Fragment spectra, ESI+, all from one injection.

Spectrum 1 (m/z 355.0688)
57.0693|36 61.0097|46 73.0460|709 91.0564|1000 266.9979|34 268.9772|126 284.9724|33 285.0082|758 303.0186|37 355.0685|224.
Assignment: Reads as siloxane background ion. Estimated probability 0.95. Retention 18.0 min.

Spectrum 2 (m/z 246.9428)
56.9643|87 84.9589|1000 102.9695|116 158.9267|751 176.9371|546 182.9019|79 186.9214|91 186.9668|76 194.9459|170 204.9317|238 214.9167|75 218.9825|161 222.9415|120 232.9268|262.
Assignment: Reads as inorganic or metal-containing ion. Estimated probability 0.80. Retention 18.0 min.

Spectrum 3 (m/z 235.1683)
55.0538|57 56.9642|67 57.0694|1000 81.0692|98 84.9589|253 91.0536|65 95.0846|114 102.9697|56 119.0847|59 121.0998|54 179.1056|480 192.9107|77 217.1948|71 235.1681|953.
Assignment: Tentatively 3,5-Ditert-butyl-4-hydroxybenzaldehyde, CC(C)(C)c1cc(C=O)cc(C(C)(C)C)c1O or a related isomer (C15H22O2, [M+H]+). Estimated probability 0.52. Retention 18.0 min.
Peak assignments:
  55.0538 = C4H7+
  57.0694 = C4H9+
  81.0692 = C6H9+
  91.0536 = C7H7+
  95.0846 = C7H11+
  119.0847 = C9H11+
  121.0998 = C9H13+
  179.1056 = C11H15O2+
  235.1681 = C15H23O2+ (precursor)
Candidates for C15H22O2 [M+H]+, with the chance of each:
  3,5-Ditert-butyl-4-hydroxybenzaldehyde, CC(C)(C)c1cc(C=O)cc(C(C)(C)C)c1O 26%
  3,5-Di-tert-butylsalicylaldehyde, CC(C)(C)c1cc(C=O)c(O)c(C(C)(C)C)c1 12%
  other 62%

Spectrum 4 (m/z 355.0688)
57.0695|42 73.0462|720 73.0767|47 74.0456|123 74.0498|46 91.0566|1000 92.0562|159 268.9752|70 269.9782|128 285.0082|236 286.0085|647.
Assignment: Reads as metal adduct ion. This scan alone may not settle the call. Estimated probability 0.95. Retention 18.0 min.

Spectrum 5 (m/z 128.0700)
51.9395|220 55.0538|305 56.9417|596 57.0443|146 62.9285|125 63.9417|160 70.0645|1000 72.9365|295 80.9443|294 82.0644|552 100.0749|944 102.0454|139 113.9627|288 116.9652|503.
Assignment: Precursor loses CO to 100.0749, CH2O2 to 82.0644. Fragments with one fitting formula: 82.0644 C5H8N+, 70.0645 C4H8N+, 57.0443 C2H5N2+, 55.0538 C4H7+. Possible markers: 70.0645 (proline immonium). No formula scored well. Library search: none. Retention 18.0 min.

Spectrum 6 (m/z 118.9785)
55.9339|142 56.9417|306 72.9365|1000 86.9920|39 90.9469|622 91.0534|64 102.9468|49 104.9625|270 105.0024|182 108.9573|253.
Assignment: Reads as iron adduct ion (FeC2H7O2+). Estimated probability 0.97. Retention 18.0 min.

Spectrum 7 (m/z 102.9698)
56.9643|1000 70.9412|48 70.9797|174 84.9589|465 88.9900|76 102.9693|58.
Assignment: Reads as calcium adduct ion (CaCH3O3+). Estimated probability 0.91. Retention 18.0 min.

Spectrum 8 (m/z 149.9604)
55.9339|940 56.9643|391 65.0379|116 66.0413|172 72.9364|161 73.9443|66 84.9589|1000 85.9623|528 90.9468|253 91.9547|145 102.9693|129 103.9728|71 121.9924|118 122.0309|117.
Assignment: Reads as iron adduct ion (FeC2H6O4+). This scan alone may not settle the call. Estimated probability 0.95. Retention 18.0 min.

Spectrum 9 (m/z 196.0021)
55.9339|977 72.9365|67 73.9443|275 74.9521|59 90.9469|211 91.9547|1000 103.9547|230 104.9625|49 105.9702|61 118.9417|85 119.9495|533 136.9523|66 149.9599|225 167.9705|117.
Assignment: Reads as inorganic or metal-containing ion. Estimated probability 0.80. Retention 18.0 min.

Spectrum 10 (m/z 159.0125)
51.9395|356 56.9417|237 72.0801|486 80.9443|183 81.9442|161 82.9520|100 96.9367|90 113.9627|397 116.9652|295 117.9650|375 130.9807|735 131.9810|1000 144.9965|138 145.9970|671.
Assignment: Reads as inorganic or metal-containing ion. Estimated probability 0.80. Retention 18.0 min.

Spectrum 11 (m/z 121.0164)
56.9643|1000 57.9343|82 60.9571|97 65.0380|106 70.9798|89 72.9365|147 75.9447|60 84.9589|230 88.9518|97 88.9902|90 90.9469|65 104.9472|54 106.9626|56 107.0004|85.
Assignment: Reads as calcium adduct ion (CaC2H9O3+). Estimated probability 0.84. Retention 18.0 min.

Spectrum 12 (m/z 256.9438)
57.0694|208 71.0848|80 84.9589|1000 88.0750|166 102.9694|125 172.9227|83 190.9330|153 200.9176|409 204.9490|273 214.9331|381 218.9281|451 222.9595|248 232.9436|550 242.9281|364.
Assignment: Reads as inorganic or metal-containing ion. Estimated probability 0.80. Retention 18.0 min.

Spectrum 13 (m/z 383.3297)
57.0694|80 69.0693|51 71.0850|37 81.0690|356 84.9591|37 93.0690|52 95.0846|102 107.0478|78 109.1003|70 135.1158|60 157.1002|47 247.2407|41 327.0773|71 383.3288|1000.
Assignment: Tentatively 3,5-cholestadien-7-one, CC(C)CCCC(C)C1CCC2C3C(=O)C=C4C=CCCC4(C)C3CCC12C or a related isomer (C27H42O, [M+H]+). Likely class: Steroids and steroid derivatives. Estimated probability 0.51. Retention 18.0 min.
Peak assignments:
  57.0694 = C4H9+
  69.0693 = C5H9+
  71.0850 = C5H11+
  81.0690 = C6H9+
  93.0690 = C7H9+
  95.0846 = C7H11+
  107.0478 = C7H7O+
  109.1003 = C8H13+
  135.1158 = C10H15+
  157.1002 = C12H13+
  247.2407 = C18H31+
  383.3288 = C27H43O+ (precursor)
Candidates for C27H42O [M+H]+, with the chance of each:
  3,5-cholestadien-7-one, CC(C)CCCC(C)C1CCC2C3C(=O)C=C4C=CCCC4(C)C3CCC12C 41%
  CC(C)CCCC(C)C1CCC2C3=CC=C4CC(=O)CCC4(C)C3CCC21C 20%
  CC(C)CCCC(C)C1CCC2C3=CC(=O)C4CC=CCC4(C)C3CCC21C 6%
  other 33%

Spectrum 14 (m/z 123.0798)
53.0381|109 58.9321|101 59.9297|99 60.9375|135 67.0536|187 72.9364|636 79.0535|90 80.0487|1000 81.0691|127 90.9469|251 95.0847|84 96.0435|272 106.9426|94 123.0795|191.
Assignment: Best ion formula, uncertain: C8H11O+. This scan alone may not settle the call. Much of the strong signal is not assigned to this ion. Retention 18.0 min.

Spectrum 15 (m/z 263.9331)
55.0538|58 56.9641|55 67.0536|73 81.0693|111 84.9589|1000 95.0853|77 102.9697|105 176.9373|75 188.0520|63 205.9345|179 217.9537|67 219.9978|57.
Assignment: Fragments with one fitting formula: 55.0538 C4H7+. No formula scored well. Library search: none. Retention 18.0 min.

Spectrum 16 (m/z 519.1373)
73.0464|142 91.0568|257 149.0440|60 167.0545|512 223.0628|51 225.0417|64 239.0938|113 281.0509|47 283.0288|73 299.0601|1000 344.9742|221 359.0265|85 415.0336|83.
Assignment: Reads as siloxane background ion. Estimated probability 0.95. Retention 18.0 min.

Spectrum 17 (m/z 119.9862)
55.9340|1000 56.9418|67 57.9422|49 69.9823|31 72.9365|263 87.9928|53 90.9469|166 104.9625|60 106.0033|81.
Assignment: Reads as inorganic or metal-containing ion. Estimated probability 0.80. Retention 18.0 min.

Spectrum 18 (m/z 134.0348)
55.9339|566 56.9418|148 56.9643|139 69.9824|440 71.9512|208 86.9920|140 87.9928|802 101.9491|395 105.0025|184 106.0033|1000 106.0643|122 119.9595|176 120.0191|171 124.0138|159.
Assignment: Precursor loses C2H4 to 106.0033, C2H6O to 87.9928. No formula scored well. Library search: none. Retention 18.0 min.

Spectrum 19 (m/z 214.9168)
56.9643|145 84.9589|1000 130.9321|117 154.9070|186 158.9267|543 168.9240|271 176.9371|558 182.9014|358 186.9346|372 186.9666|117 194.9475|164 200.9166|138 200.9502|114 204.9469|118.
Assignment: Reads as inorganic or metal-containing ion. Estimated probability 0.80. Retention 18.0 min.

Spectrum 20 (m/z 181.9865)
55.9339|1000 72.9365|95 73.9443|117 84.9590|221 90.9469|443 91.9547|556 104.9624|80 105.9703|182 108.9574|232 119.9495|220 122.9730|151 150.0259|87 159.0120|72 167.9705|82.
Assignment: Reads as inorganic or metal-containing ion. Estimated probability 0.80. Retention 18.0 min.

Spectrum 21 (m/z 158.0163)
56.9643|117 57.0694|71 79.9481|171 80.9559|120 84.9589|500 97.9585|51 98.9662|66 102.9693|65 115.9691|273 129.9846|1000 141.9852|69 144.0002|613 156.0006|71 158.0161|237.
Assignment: Reads as inorganic or metal-containing ion. Estimated probability 0.80. Retention 18.0 min.

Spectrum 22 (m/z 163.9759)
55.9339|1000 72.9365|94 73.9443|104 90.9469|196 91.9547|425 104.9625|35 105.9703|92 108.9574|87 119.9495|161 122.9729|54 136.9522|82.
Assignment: Reads as inorganic or metal-containing ion. Estimated probability 0.80. Retention 18.0 min.

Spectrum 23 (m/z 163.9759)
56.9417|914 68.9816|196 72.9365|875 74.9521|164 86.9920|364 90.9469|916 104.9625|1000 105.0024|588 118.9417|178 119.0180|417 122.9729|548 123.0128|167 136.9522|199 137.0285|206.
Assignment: Reads as inorganic or metal-containing ion. Estimated probability 0.80. Retention 18.1 min.

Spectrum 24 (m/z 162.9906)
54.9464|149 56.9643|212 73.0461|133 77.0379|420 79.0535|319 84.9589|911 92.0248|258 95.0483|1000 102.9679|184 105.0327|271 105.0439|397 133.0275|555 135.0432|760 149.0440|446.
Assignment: Reads as calcium adduct ion (CaC3H7O5+). Estimated probability 0.51. Retention 18.1 min.

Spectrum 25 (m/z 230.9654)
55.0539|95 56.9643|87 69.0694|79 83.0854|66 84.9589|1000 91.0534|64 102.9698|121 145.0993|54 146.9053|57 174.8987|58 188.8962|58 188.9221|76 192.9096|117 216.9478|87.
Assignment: Reads as inorganic or metal-containing ion. Estimated probability 0.65. Retention 18.1 min.

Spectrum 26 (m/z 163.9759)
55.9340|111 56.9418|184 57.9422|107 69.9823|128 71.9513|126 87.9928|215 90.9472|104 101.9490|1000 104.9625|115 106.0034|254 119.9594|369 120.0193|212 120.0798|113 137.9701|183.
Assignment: Reads as inorganic or metal-containing ion. This scan alone may not settle the call. Estimated probability 0.78. Retention 18.1 min.

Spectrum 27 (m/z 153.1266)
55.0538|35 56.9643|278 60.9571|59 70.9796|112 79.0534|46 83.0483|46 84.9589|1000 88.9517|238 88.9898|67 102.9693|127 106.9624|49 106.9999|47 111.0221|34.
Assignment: C10H17O+; most likely C10H16O as [M+H]+. No structure assigned. Much of the strong signal is not assigned to this ion. Retention 18.1 min.

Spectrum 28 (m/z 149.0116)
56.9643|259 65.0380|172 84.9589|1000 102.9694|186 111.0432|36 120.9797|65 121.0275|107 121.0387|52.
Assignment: Reads as calcium adduct ion (CaC3H9O4+). This scan alone may not settle the call. Estimated probability 0.94. Retention 18.1 min.

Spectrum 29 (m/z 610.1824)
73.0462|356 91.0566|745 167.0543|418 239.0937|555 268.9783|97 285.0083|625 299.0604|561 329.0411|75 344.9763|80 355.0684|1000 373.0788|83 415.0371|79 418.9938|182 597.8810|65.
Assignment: Reads as siloxane background ion. Estimated probability 0.95. Retention 18.1 min.

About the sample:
Instrument: Orbitrap Fusion Lumos
Method: C18 HSS T3, positive mode
Run type: blank
Dataset: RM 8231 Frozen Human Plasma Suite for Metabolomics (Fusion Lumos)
